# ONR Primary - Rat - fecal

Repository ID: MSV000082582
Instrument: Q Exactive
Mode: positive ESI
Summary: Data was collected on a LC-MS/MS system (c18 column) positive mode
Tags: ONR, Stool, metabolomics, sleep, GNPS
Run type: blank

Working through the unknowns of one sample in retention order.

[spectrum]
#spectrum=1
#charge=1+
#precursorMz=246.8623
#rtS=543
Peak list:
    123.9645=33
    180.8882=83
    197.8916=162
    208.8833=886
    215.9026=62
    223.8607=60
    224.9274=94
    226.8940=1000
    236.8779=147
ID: Reads as inorganic or metal-containing ion.

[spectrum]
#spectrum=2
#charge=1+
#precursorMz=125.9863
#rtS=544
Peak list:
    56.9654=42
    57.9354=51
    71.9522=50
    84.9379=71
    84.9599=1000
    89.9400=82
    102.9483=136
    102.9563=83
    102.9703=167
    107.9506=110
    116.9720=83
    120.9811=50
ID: Reads as inorganic or metal-containing ion.

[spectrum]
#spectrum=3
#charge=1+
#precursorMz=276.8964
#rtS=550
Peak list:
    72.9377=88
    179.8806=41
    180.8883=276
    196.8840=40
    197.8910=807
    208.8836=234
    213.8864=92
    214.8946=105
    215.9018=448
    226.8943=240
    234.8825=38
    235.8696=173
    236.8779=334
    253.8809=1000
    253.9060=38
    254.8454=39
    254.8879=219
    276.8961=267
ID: Reads as inorganic or metal-containing ion.

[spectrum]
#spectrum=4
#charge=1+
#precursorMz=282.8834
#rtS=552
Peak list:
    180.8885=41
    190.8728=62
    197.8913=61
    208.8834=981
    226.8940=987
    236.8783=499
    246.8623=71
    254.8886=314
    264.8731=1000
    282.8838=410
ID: Reads as inorganic or metal-containing ion.

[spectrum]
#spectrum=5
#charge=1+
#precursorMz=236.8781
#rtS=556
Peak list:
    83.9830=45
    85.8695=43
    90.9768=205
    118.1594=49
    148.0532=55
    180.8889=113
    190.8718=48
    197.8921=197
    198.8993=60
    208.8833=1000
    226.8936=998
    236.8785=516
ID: Reads as inorganic or metal-containing ion.

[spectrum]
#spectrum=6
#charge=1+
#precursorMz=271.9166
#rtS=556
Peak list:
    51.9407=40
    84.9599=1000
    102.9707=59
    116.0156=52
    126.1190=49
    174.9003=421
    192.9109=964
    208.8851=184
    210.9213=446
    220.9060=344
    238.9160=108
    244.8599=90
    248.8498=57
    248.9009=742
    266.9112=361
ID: Reads as inorganic or metal-containing ion.

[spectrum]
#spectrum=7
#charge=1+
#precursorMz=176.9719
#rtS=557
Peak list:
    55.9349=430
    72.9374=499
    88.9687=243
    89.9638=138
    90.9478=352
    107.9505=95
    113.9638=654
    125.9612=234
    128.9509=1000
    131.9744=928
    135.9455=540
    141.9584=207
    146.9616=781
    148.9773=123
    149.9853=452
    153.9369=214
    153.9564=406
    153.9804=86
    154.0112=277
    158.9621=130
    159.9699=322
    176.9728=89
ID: Reads as inorganic or metal-containing ion.

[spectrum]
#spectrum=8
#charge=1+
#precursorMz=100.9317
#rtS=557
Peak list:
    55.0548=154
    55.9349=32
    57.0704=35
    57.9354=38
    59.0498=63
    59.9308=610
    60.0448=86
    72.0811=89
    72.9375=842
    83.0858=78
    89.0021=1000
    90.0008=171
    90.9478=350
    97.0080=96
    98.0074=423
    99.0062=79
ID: Likely iron adduct ion: FeCHO2+.

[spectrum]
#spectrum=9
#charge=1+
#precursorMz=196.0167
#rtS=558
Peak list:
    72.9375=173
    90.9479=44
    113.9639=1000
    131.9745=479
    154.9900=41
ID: Reads as inorganic or metal-containing ion.

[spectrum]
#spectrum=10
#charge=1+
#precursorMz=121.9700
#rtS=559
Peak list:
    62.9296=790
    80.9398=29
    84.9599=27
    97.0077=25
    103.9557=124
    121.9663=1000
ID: Reads as inorganic or metal-containing ion.

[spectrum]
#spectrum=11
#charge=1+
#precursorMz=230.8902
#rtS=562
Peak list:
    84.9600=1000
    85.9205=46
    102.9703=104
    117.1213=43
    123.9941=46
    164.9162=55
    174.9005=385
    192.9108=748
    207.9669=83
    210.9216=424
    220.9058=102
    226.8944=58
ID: Reads as inorganic or metal-containing ion.

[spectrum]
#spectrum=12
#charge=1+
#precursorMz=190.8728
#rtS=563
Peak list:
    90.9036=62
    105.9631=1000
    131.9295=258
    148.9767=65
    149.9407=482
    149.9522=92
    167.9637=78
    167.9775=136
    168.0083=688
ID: Reads as inorganic or metal-containing ion.

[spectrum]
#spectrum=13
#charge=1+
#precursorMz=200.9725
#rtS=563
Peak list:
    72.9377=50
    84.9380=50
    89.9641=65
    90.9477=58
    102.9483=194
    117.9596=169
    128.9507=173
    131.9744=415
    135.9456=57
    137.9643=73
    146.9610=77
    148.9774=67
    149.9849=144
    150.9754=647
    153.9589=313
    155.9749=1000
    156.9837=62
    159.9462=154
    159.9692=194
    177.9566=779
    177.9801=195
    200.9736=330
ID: Reads as inorganic or metal-containing ion.

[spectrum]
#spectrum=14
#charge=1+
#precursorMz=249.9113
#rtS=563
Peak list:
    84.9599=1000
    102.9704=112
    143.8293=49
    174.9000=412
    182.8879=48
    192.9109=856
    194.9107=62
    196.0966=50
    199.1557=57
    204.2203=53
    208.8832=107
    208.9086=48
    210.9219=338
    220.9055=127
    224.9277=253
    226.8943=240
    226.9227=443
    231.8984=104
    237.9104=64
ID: Reads as inorganic or metal-containing ion.

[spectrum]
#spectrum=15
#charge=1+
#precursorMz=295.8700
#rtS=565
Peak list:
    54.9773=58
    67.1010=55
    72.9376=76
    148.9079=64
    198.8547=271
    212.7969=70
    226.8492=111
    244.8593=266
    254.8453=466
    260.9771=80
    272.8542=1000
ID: Reads as inorganic or metal-containing ion.

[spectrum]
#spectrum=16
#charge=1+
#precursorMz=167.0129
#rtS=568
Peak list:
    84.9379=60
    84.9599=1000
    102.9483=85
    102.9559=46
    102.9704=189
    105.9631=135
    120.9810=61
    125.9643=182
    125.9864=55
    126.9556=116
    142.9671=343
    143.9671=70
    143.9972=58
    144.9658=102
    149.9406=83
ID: Reads as inorganic or metal-containing ion.

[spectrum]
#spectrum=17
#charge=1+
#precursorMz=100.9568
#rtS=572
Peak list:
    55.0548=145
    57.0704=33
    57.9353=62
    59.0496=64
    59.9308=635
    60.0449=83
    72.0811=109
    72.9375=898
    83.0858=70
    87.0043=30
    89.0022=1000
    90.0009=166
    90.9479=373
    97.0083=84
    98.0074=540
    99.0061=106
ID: No confident match or formula.

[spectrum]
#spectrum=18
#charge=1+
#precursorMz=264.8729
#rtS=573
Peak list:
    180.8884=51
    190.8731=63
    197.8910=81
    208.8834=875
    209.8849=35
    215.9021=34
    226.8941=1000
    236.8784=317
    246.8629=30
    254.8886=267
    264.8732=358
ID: Reads as inorganic or metal-containing ion.

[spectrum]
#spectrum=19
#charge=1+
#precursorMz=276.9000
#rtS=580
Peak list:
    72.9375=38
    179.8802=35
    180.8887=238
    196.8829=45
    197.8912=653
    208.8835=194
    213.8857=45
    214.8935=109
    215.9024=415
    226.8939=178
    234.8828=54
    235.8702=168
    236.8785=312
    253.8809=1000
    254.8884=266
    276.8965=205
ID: Reads as inorganic or metal-containing ion.

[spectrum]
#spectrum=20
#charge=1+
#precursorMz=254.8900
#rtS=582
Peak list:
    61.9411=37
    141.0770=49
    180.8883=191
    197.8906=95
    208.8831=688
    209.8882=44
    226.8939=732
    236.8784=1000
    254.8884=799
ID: Reads as inorganic or metal-containing ion.

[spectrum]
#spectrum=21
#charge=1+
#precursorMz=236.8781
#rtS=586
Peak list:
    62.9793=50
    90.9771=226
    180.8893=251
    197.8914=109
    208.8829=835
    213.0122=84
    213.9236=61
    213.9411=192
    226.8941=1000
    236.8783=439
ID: Reads as inorganic or metal-containing ion.

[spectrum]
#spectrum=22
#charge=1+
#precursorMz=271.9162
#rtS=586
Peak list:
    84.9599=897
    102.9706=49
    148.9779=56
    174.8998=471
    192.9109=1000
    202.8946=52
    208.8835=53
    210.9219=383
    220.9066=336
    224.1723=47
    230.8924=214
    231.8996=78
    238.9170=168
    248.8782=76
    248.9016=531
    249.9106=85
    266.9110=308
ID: Reads as inorganic or metal-containing ion.
